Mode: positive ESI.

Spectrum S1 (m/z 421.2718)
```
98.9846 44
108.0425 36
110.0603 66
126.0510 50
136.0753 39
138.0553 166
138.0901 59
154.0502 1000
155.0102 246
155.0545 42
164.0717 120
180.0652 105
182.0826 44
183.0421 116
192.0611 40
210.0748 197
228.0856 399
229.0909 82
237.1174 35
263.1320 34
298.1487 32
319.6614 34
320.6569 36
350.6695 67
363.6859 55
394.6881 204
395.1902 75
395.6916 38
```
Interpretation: By mass alone: 154.0502 C7H8NO3+, 138.0553 C7H8NO2+, 110.0603 C6H8NO+. Formula: undetermined. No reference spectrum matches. tR 7.9 min.

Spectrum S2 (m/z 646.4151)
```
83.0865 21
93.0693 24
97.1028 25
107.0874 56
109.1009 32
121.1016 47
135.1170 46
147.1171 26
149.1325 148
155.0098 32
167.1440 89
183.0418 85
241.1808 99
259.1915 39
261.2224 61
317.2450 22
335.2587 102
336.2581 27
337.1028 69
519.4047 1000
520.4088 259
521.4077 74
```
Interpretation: By mass alone: 167.1440 C11H19O+, 149.1325 C11H17+. Formula: undetermined. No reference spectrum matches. tR 8.6 min.

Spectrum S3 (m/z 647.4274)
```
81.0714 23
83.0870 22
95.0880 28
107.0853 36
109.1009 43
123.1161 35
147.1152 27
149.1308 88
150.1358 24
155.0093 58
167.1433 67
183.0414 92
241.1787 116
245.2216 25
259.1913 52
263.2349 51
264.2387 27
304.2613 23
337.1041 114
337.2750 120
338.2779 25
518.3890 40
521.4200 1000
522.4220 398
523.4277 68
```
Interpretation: C34H64O9P+; most likely C34H63O9P as [M+H]+. No structure assigned. Estimated probability 0.74. tR 9.0 min.
Peak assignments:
- 109.1009: C8H13+
- 167.1433: C11H19O+
- 183.0414: C5H12O5P+
- 241.1787: C14H25O3+
- 259.1913: C14H27O4+
- 337.1041: C13H22O8P+
- 337.2750: C21H37O3+
- 521.4200: C32H57O5+
Chance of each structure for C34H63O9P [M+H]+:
- CCCCCC=CCC=CCCCCCCCC(=O)OC(COC(=O)CCCCCCCCCCO)COP(=O)(O)OCC (in silico) (0.11)
- CCCCCC=CCC=CCCCCCCCC(=O)OCC(COP(=O)(O)OCC)OC(=O)CCCCCCCCCCO (in silico) (0.05)
- something else (0.84)

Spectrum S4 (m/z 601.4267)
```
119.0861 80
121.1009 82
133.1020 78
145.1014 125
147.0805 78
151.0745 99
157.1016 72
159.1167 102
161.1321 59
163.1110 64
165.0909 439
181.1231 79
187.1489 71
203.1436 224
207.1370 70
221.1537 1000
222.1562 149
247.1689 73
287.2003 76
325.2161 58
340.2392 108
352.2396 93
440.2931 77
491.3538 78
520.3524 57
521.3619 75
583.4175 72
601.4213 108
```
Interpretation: Tentative composition C40H57O4+. Estimated probability 0.79. tR 9.1 min.
Peak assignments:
- 119.0861: C9H11+
- 121.1009: C9H13+
- 133.1020: C10H13+
- 145.1014: C11H13+
- 147.0805: C10H11O+
- 151.0745: C9H11O2+
- 157.1016: C12H13+
- 159.1167: C12H15+
- 161.1321: C12H17+
- 163.1110: C11H15O+
- 165.0909: C10H13O2+
- 181.1231: C11H17O2+
- 187.1489: C14H19+
- 203.1436: C14H19O+
- 207.1370: C13H19O2+
- 221.1537: C14H21O2+
- 247.1689: C16H23O2+
- 287.2003: C19H27O2+
- 325.2161: C22H29O2+
- 340.2392: C23H32O2+•
- 491.3538: C33H47O3+
- 521.3619: C34H49O4+ loss of C6H8
- 583.4175: C40H55O3+ loss of H2O
- 601.4213: C40H57O4+ precursor

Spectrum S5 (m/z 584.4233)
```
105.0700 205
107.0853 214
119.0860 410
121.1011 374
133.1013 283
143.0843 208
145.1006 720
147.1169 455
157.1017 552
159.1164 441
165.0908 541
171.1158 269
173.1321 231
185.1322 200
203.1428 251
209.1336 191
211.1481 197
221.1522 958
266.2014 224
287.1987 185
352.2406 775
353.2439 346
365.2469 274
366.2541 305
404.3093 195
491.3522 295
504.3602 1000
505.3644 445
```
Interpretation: By mass alone: 173.1321 C13H17+, 159.1164 C12H15+, 157.1017 C12H13+, 147.1169 C11H15+, 145.1006 C11H13+, 133.1013 C10H13+, 121.1011 C9H13+, 119.0860 C9H11+, 107.0853 C8H11+, 105.0700 C8H9+. Formula: undetermined. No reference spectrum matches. tR 9.4 min.

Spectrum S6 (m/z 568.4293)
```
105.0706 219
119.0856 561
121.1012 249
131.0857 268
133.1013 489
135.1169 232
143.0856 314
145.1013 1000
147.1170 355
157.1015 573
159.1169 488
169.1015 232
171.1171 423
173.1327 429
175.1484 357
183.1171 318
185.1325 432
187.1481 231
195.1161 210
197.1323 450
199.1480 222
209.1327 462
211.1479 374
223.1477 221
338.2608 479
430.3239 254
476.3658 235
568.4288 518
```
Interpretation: By mass alone: 173.1327 C13H17+, 171.1171 C13H15+, 169.1015 C13H13+, 159.1169 C12H15+, 157.1015 C12H13+, 147.1170 C11H15+, 145.1013 C11H13+, 143.0856 C11H11+, 135.1169 C10H15+, 133.1013 C10H13+, 131.0857 C10H11+, 121.1012 C9H13+, 119.0856 C9H11+, 105.0706 C8H9+. Formula: undetermined. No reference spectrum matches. tR 9.7 min.

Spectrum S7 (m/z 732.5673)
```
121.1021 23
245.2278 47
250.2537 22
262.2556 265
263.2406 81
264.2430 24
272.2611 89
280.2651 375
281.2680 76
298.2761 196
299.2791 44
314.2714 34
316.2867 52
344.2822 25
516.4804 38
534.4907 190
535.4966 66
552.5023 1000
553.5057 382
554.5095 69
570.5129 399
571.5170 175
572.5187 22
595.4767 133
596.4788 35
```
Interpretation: Tentative composition C40H78NO10+. A better scan would help confirm this. tR 9.7 min.

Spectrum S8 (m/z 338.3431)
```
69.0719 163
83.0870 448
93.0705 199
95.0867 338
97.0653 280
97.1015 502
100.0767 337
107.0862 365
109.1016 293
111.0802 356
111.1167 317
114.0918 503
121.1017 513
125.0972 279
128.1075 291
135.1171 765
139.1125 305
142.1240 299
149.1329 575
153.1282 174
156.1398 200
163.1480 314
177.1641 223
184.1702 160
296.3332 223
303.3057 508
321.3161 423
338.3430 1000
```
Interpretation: A weak lead: FA 22:1 amide, C22H43NO, [M+H]+. Estimated probability 0.56. tR 9.7 min.
Peak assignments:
- 93.0705: C7H9+
- 97.0653: C6H9O+
- 97.1015: C7H13+
- 107.0862: C8H11+
- 109.1016: C8H13+
- 111.0802: C7H11O+
- 111.1167: C8H15+
- 114.0918: C6H12NO+
- 121.1017: C9H13+
- 128.1075: C7H14NO+
- 135.1171: C10H15+
- 139.1125: C9H15O+
- 149.1329: C11H17+
- 153.1282: C10H17O+
- 163.1480: C12H19+
- 177.1641: C13H21+
- 184.1702: C11H22NO+
- 303.3057: C22H39+ loss of H2O + NH3
- 321.3161: C22H41O+ loss of NH3
- 338.3430: C22H44NO+ precursor

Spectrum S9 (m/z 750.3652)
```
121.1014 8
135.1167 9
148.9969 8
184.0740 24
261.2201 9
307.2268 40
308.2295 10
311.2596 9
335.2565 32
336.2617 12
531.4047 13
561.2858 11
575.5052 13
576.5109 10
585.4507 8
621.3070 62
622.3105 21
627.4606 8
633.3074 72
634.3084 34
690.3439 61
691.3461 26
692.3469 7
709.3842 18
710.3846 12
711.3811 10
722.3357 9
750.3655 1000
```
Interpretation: Losses from the precursor: C2H4 to 722.3357, C2H4O2 to 690.3439. By mass alone: 135.1167 C10H15+, 121.1014 C9H13+. Formula: undetermined. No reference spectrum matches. tR 9.9 min.

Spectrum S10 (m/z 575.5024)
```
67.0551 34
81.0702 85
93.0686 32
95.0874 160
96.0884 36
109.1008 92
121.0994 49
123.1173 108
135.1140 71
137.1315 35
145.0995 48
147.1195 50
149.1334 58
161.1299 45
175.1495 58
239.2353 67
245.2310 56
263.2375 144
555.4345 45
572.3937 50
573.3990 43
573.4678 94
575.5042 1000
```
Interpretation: Composition C37H67O4+; not identified further. A better scan would help confirm this. tR 9.9 min.

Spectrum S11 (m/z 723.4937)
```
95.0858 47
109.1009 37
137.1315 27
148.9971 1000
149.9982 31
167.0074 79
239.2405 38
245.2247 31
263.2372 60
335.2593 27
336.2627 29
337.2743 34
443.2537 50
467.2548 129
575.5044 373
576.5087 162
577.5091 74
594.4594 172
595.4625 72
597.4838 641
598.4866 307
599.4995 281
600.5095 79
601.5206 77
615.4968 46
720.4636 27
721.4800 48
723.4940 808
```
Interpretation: [M+Na]+ of C39H73O8P; a weak lead is CCCCCC=CCC=CCCCCCCCC(=O)OCC(COP(=O)(O)OCC)OC(=O)CCCCCCCCCCCCCCC or something close to it. Likely class: Glycerophospholipids. Estimated probability 0.53. tR 9.9 min.
Peak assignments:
- 95.0858: C7H11+
- 148.9971: C2H7NaO4P+
- 167.0074: C2H9NaO5P+
- 263.2372: C18H31O+
- 467.2548: C23H41NaO6P+
- 599.4995: C37H68NaO4+
- 723.4940: C39H73NaO8P+ precursor
Chance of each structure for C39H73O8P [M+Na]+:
- 1-palmitoyl-2-linoleoyl-glycero-3-phosphoethanol, CCCCCC=CCC=CCCCCCCCC(=O)OC(COC(=O)CCCCCCCCCCCCCCC)COP(=O)(O)OCC (0.30)
- CCCCCC=CCC=CCCCCCCCC(=O)OCC(COP(=O)(O)OCC)OC(=O)CCCCCCCCCCCCCCC (0.20)
- CCCCCC=CCC=CCCCCCCCC(=O)OC(COC(=O)C(C)CCCCCCCCCCCCC)COP(=O)(O)OCC (0.04)
- something else (0.46)

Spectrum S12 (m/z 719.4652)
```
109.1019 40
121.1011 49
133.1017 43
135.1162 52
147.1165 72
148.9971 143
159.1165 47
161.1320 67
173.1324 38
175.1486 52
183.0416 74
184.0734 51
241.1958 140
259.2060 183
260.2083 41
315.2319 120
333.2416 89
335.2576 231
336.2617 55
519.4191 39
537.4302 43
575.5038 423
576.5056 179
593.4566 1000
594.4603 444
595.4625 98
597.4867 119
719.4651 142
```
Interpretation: C41H68O8P+; most likely C41H67O8P as [M+H]+. No structure assigned. Estimated probability 0.76. tR 9.9 min.
Peak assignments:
- 109.1019: C8H13+
- 121.1011: C9H13+
- 133.1017: C10H13+
- 135.1162: C10H15+
- 147.1165: C11H15+
- 159.1165: C12H15+
- 161.1320: C12H17+
- 175.1486: C13H19+
- 183.0416: C5H12O5P+
- 241.1958: C18H25+
- 259.2060: C18H27O+
- 315.2319: C21H31O2+
- 333.2416: C21H33O3+
- 335.2576: C21H35O3+
- 597.4867: C39H65O4+
- 719.4651: C41H68O8P+ precursor
Chance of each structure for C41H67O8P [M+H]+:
- CCC=CCC=CCC=CCC=CCCCCC(=O)OC(COC(=O)CCCCCCCC=CCC=CCC=CCC)COP(=O)(O)OCC (0.50)
- CCC=CCC=CCC=CCC=CCCCCCCC(=O)OC(COC(=O)CCCCCC=CCC=CCC=CCC)COP(=O)(O)OCC (0.05)
- something else (0.45)

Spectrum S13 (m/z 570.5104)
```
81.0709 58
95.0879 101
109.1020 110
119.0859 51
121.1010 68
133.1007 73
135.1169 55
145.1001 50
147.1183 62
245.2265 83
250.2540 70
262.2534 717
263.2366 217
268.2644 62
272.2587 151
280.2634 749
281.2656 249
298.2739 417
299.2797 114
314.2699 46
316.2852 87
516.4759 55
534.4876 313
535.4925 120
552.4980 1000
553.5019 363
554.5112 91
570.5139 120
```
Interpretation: C34H68NO5+; most likely C34H67NO5 as [M+H]+. No structure assigned. Estimated probability 0.98. tR 10.3 min.
Peak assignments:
- 109.1020: C8H13+
- 119.0859: C9H11+
- 121.1010: C9H13+
- 133.1007: C10H13+
- 135.1169: C10H15+
- 245.2265: C18H29+
- 250.2540: C17H32N+
- 262.2534: C18H32N+
- 263.2366: C18H31O+
- 268.2644: C17H34NO+
- 272.2587: C16H34NO2+
- 280.2634: C18H34NO+
- 298.2739: C18H36NO2+
- 314.2699: C18H36NO3+
- 316.2852: C18H38NO3+
- 516.4759: C34H62NO2+ loss of 3 H2O
- 534.4876: C34H64NO3+ loss of 2 H2O
- 552.4980: C34H66NO4+ loss of H2O
- 570.5139: C34H68NO5+ precursor

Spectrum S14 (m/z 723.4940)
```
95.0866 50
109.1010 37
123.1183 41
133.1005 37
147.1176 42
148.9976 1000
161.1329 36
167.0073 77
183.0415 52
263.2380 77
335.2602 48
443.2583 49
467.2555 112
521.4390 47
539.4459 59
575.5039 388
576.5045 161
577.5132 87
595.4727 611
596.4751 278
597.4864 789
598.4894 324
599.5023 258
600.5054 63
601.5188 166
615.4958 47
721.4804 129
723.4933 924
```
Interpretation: [M+Na]+ of C39H73O8P; a weak lead is CCCCCC=CCC=CCCCCCCCC(=O)OCC(COP(=O)(O)OCC)OC(=O)CCCCCCCCCCCCCCC or something close to it. Likely class: Glycerophospholipids. A better scan would help confirm this. Estimated probability 0.52. tR 10.3 min.
Peak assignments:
- 147.1176: C11H15+
- 148.9976: C2H7NaO4P+
- 167.0073: C2H9NaO5P+
- 263.2380: C18H31O+
- 335.2602: C21H35O3+
- 443.2583: C23H40O6P+
- 467.2555: C23H41NaO6P+
- 599.5023: C37H68NaO4+
- 601.5188: C37H70NaO4+
- 723.4933: C39H73NaO8P+ precursor
Chance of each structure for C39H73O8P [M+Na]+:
- 1-palmitoyl-2-linoleoyl-glycero-3-phosphoethanol, CCCCCC=CCC=CCCCCCCCC(=O)OC(COC(=O)CCCCCCCCCCCCCCC)COP(=O)(O)OCC (0.30)
- CCCCCC=CCC=CCCCCCCCC(=O)OCC(COP(=O)(O)OCC)OC(=O)CCCCCCCCCCCCCCC (0.16)
- CCCCCC=CCC=CCCCCCCCC(=O)OC(COC(=O)C(C)CCCCCCCCCCCCC)COP(=O)(O)OCC (0.04)
- something else (0.50)

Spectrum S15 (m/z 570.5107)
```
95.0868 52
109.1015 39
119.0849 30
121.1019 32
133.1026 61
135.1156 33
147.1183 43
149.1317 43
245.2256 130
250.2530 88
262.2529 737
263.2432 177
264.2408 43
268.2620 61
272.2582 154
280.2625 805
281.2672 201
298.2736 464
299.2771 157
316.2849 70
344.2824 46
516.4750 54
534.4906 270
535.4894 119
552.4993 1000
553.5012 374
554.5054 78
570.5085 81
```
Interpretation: C34H68NO5+; most likely C34H67NO5 as [M+H]+. No structure assigned. Estimated probability 0.99. tR 10.3 min.
Peak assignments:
- 149.1317: C11H17+
- 245.2256: C18H29+
- 250.2530: C17H32N+
- 262.2529: C18H32N+
- 268.2620: C17H34NO+
- 272.2582: C16H34NO2+
- 280.2625: C18H34NO+
- 298.2736: C18H36NO2+
- 316.2849: C18H38NO3+
- 534.4906: C34H64NO3+ loss of 2 H2O
- 552.4993: C34H66NO4+ loss of H2O
- 570.5085: C34H68NO5+ precursor

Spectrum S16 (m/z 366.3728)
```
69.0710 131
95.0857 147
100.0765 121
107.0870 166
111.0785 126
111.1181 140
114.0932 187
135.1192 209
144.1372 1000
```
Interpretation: Composition C24H48NO+; not identified further. A better scan would help confirm this. tR 10.4 min.

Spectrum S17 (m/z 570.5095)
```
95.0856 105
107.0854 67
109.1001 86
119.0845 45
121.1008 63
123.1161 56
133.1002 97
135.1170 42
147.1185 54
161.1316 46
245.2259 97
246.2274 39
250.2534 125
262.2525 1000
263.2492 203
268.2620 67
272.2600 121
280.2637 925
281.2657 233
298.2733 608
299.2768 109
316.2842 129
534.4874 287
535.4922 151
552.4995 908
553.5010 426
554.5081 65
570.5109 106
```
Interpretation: C34H68NO5+; most likely C34H67NO5 as [M+H]+. No structure assigned. Estimated probability 0.99. tR 10.4 min.
Peak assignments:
- 95.0856: C7H11+
- 107.0854: C8H11+
- 121.1008: C9H13+
- 123.1161: C9H15+
- 133.1002: C10H13+
- 135.1170: C10H15+
- 161.1316: C12H17+
- 245.2259: C18H29+
- 250.2534: C17H32N+
- 262.2525: C18H32N+
- 268.2620: C17H34NO+
- 272.2600: C16H34NO2+
- 280.2637: C18H34NO+
- 298.2733: C18H36NO2+
- 316.2842: C18H38NO3+
- 534.4874: C34H64NO3+ loss of 2 H2O
- 552.4995: C34H66NO4+ loss of H2O
- 570.5109: C34H68NO5+ precursor

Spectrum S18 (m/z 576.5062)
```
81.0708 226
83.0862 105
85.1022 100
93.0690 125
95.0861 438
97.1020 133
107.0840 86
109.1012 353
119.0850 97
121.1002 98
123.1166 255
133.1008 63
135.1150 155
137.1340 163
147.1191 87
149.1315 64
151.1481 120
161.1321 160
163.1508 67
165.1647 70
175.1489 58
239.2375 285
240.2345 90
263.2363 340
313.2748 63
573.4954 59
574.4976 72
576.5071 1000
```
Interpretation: By mass alone: 165.1647 C12H21+, 161.1321 C12H17+, 151.1481 C11H19+, 133.1008 C10H13+, 123.1166 C9H15+, 119.0850 C9H11+, 109.1012 C8H13+, 97.1020 C7H13+, 95.0861 C7H11+, 83.0862 C6H11+, 81.0708 C6H9+. Formula: undetermined. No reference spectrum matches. tR 10.4 min.

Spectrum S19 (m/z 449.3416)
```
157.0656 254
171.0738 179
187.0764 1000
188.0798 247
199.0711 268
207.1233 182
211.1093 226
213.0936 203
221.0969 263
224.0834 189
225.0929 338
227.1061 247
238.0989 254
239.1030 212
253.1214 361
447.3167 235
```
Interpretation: Tentative composition C31H45O2+. Likely class: Prenol lipids. Estimated probability 0.61. tR 10.5 min.
Peak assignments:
- 157.0656: C11H9O+
- 187.0764: C12H11O2+
- 221.0969: C16H13O+
- 224.0834: C15H12O2+•
- 227.1061: C15H15O2+
- 238.0989: C16H14O2+•
- 253.1214: C17H17O2+
Chance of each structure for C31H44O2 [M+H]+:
- CC(C)=CCCC(C)CCCC(C)CCCC(C)=CCC1=C(C)C(=O)c2ccccc2C1=O (0.16)
- CC(C=CCC(C)CCCC(C)CCCC(C)C)=CCC1=C(C)C(=O)c2ccccc2C1=O (0.03)
- something else (0.81)

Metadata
Source given for the study: food metagenome
Mass spectrometer: maXis
Sample: material: brussel sprout; method: dilution 1x
Study: GFOP - subsets - Qemistree
